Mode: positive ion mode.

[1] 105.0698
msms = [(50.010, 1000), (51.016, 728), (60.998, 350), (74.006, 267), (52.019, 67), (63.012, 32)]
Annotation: Ion formula C8H9+; adduct and structure open. Much of the strong signal is not assigned to this ion. Elutes at 1.9 min.

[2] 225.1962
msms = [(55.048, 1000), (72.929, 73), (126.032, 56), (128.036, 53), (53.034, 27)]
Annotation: Ion formula C13H25N2O+; adduct and structure open. A better scan would help confirm this. Much of the strong signal is not assigned to this ion. Elutes at 2.0 min.

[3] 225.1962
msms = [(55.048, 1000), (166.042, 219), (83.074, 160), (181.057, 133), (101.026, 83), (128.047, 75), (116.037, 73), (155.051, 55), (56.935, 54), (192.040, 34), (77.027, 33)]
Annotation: Ion formula C13H25N2O+; adduct and structure open. A better scan would help confirm this. Much of the strong signal is not assigned to this ion. Elutes at 2.0 min.

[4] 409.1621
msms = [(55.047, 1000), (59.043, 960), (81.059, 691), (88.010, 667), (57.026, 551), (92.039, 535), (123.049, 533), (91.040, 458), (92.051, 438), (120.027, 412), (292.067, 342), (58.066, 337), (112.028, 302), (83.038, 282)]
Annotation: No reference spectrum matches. No confident formula. Low-mass fragments fit 58.066 C3H8N+. Elutes at 2.0 min.

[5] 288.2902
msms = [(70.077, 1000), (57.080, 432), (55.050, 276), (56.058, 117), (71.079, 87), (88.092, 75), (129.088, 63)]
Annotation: Ion formula probably C17H38NO2+. A better scan would help confirm this. (p = 0.84). Elutes at 2.0 min.
Candidates for C17H34O2 [M+NH4]+, with the chance of each: Isopropyl myristate, CCCCCCCCCCCCCC(=O)OC(C)C, p=0.23; not listed, p=0.77

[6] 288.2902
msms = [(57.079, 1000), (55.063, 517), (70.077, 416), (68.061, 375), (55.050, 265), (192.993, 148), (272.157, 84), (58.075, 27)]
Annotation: Ion formula probably C17H38NO2+. A better scan would help confirm this. Much of the strong signal is not assigned to this ion. Elutes at 2.0 min.

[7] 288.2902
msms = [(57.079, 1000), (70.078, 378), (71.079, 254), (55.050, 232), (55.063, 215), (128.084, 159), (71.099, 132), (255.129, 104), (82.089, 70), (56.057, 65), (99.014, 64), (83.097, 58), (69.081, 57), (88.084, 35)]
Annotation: Ion formula probably C17H38NO2+. A better scan would help confirm this. Much of the strong signal is not assigned to this ion. Elutes at 2.0 min.

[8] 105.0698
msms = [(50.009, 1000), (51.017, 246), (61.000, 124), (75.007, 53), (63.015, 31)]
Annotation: Ion formula C8H9+; adduct and structure open. Much of the strong signal is not assigned to this ion. Elutes at 2.0 min.

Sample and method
Source: Antarctic bacteria
Instrument: Agilent QTOF
Medium: M2
Project: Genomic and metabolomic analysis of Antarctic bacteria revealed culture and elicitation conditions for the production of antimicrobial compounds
